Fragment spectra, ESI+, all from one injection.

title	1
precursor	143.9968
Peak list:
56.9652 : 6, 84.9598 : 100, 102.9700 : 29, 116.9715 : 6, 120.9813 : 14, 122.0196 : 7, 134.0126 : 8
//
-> Likely inorganic or metal-containing ion. It comes off at 0.1 min.

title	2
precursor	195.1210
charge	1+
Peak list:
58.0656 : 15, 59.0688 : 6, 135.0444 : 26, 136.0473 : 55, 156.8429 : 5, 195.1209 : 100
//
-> Best ion formula, uncertain: C11H16NO2+. What was isolated is the M+1 isotope of that ion. It comes off at 0.1 min.

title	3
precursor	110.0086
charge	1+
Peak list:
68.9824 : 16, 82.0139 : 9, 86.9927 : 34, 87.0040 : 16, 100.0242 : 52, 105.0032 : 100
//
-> Reads as magnesium adduct ion (MgC3H4NO2+). It comes off at 0.2 min.

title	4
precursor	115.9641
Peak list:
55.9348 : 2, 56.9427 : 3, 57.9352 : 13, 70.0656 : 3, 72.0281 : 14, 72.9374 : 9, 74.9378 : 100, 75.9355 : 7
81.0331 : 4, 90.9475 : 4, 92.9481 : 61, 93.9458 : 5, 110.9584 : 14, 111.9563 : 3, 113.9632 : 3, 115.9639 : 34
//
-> Likely inorganic or metal-containing ion. It comes off at 0.2 min.

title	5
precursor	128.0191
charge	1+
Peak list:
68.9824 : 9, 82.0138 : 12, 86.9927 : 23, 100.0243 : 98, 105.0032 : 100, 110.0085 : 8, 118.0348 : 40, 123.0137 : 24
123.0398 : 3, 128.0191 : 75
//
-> Reads as magnesium adduct ion (MgC3H6NO3+). It comes off at 0.2 min.

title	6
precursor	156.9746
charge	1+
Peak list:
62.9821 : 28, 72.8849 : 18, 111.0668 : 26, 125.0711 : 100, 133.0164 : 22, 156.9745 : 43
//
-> Not annotated. It comes off at 0.3 min.

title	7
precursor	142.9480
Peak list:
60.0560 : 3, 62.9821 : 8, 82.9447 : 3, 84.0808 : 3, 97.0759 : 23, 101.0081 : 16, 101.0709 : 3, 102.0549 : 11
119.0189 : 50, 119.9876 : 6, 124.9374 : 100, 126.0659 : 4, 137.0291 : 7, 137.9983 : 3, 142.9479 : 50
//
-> Mass differences fit H2O to 124.9374. It comes off at 0.3 min.

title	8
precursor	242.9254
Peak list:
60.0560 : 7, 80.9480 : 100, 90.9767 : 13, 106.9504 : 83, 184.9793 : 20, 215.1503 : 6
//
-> Likely inorganic or metal-containing ion. It comes off at 0.3 min.

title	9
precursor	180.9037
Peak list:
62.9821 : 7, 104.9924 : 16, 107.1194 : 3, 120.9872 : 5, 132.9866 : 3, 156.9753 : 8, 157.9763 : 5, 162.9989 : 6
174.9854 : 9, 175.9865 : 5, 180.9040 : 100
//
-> Likely inorganic or metal-containing ion. It comes off at 0.3 min.

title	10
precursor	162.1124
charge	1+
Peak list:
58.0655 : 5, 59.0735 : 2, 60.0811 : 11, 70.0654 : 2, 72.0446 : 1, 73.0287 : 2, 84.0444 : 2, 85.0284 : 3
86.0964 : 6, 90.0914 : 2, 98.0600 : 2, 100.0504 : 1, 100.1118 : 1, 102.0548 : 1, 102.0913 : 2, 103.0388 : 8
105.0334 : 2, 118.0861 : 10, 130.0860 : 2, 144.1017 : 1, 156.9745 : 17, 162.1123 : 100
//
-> Composition C7H16NO3+; not identified further. It comes off at 0.3 min.
Assigned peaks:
  m/z 162.1123 precursor
  m/z 144.1017 C7H14NO2+ (loss of H2O)
  m/z 130.0860 C6H12NO2+ (loss of CH4O)
  m/z 118.0861 C5H12NO2+ (loss of C2H4O)
  m/z 103.0388 C4H7O3+ (loss of C3H9N)
  m/z 102.0913 C5H12NO+ (loss of C2H4O2)
  m/z 102.0548 C4H8NO2+ (loss of C3H8O)
  m/z 100.1118 C6H14N+ (loss of CH2O3)
  m/z 98.0600 C5H8NO+ (loss of C2H8O2)
  m/z 90.0914 C4H12NO+ (loss of C3H4O2)
  m/z 86.0964 C5H12N+ (loss of C2H4O3)
  m/z 85.0284 C4H5O2+ (loss of C3H11NO)
  m/z 84.0444 C4H6NO+ (loss of C3H10O2)
  m/z 73.0287 C3H5O2+ (loss of C4H11NO)
  m/z 72.0446 C3H6NO+ (loss of C4H10O2)
  m/z 70.0654 C4H8N+ (loss of C3H8O3)
  m/z 60.0811 C3H10N+ (loss of C4H6O3)
  m/z 58.0655 C3H8N+ (loss of C4H8O3)
Structure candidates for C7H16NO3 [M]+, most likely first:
  (1-carboxy-2-hydroxypropyl)-trimethylazanium, CC(O)C(C(=O)O)[N+](C)(C)C, p=0.07
  C[N+](C)(C)CC(=O)OCCO (in silico), p=0.05
  other, p=0.88

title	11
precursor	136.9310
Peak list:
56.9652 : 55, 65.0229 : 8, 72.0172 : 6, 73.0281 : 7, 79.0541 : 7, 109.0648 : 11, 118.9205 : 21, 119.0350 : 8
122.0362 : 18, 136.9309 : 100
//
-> Mass differences fit H2O to 118.9205, HPO3 to 56.9652. It comes off at 0.3 min.

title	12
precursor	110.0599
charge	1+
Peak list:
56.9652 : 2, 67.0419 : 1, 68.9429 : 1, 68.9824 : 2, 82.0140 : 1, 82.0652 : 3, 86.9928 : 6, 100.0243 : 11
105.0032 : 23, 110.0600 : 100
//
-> Composition C6H8NO+; not identified further. A better scan would help confirm this. It comes off at 0.4 min.

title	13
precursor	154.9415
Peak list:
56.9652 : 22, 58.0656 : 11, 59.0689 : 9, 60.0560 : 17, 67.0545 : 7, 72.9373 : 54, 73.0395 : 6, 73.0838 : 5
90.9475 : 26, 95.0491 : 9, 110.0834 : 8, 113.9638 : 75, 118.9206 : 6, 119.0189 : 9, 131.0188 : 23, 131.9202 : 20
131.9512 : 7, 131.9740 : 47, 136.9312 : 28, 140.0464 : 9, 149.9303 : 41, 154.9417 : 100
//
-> Likely inorganic or metal-containing ion. It comes off at 0.4 min.

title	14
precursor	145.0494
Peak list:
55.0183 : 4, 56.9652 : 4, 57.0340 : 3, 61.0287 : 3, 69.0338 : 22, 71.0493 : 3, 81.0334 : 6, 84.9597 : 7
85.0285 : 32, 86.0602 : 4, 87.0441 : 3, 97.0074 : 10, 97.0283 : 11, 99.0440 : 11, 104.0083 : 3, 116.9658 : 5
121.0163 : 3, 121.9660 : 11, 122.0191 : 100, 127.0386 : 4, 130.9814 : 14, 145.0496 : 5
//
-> Best ion formula, uncertain: C6H9O4+. Much of the strong signal is not assigned to this ion. It comes off at 0.4 min.

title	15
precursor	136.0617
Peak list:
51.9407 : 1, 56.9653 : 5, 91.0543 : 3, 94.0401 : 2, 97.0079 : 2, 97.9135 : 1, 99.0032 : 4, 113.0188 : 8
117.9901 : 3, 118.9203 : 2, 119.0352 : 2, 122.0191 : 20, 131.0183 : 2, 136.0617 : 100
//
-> Composition C5H6N5+; not identified further. It comes off at 0.4 min.

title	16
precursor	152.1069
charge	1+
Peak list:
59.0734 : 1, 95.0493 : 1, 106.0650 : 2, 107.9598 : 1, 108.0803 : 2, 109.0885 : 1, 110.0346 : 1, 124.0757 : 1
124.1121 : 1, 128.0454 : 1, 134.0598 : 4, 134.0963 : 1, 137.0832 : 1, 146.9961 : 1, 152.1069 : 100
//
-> Composition C9H14NO+; not identified further. It comes off at 0.4 min.
Assigned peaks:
  m/z 152.1069 precursor
  m/z 137.0832 C8H11NO+•
  m/z 134.0963 C9H12N+ (loss of H2O)
  m/z 124.1121 C8H14N+ (loss of CO)
  m/z 124.0757 C7H10NO+ (loss of C2H4)
  m/z 108.0803 C7H10N+ (loss of C2H4O)
  m/z 106.0650 C7H8N+ (loss of C2H6O)
  m/z 95.0493 C6H7O+ (loss of C3H7N)

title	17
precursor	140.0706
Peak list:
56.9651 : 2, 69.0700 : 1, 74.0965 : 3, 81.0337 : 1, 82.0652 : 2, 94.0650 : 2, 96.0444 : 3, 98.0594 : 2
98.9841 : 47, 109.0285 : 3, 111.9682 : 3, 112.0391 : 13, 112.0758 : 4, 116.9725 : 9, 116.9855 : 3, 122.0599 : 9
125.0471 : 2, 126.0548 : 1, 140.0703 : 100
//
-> Composition C7H10NO2+; not identified further. It comes off at 0.4 min.

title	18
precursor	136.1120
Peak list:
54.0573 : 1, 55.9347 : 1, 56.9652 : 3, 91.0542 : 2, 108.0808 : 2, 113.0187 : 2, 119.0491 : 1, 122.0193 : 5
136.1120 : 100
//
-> Composition C9H14N+; not identified further. It comes off at 0.4 min.

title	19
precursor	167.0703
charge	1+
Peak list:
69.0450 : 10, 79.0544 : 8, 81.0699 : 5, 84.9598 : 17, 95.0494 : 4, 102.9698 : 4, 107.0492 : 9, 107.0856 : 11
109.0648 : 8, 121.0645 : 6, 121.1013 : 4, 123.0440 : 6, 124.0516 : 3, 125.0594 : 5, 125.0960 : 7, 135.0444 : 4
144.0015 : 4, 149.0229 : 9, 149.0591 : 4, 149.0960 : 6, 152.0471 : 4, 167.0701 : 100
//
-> Composition C9H11O3+; not identified further. It comes off at 0.4 min.
Assigned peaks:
  m/z 167.0701 precursor
  m/z 152.0471 C8H8O3+•
  m/z 149.0591 C9H9O2+ (loss of H2O)
  m/z 135.0444 C8H7O2+ (loss of CH4O)
  m/z 125.0594 C7H9O2+ (loss of C2H2O)
  m/z 124.0516 C7H8O2+•
  m/z 123.0440 C7H7O2+ (loss of C2H4O)
  m/z 121.0645 C8H9O+ (loss of CH2O2)
  m/z 109.0648 C7H9O+ (loss of C2H2O2)
  m/z 107.0492 C7H7O+ (loss of C2H4O2)
  m/z 95.0494 C6H7O+ (loss of C3H4O2)
  m/z 81.0699 C6H9+ (loss of C3H2O3)
  m/z 79.0544 C6H7+ (loss of C3H4O3)
Structure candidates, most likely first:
  Vanylglycol, COc1cc(C(O)CO)ccc1O as [M+H-H2O]+, p=0.30
  methyltetrahydrophthalic anhydride, CC12CC=CCC1C(=O)OC2=O as [M+H]+, p=0.07
  5-methoxy-2,3-dimethylcyclohexa-2,5-diene-1,4-dione, COC1=CC(=O)C(C)=C(C)C1=O as [M+H]+, p=0.04
  other, p=0.59

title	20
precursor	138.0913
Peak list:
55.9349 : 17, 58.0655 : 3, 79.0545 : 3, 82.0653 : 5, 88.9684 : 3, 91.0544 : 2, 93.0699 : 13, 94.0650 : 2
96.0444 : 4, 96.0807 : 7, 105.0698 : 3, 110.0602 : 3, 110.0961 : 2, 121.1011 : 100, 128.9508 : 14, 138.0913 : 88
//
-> Composition C8H12NO+; not identified further. It comes off at 0.5 min.

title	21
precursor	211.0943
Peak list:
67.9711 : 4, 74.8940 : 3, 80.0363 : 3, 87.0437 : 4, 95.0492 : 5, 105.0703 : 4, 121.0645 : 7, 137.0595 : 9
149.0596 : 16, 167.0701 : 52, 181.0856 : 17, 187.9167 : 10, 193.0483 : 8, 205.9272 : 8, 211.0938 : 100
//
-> Likely inorganic or metal-containing ion. A better scan would help confirm this. It comes off at 0.5 min.

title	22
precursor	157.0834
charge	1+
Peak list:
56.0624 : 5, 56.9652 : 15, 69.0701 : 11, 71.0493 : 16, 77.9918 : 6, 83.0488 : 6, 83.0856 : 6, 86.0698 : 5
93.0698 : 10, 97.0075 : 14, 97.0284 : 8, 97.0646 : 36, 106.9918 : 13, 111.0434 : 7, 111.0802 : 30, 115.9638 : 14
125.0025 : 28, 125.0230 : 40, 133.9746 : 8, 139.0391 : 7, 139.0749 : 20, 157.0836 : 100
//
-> Best ion formula, uncertain: C6H14NaO3+. The call may need more than this one scan. It comes off at 0.5 min.

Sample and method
MS platform: Q Exactive
This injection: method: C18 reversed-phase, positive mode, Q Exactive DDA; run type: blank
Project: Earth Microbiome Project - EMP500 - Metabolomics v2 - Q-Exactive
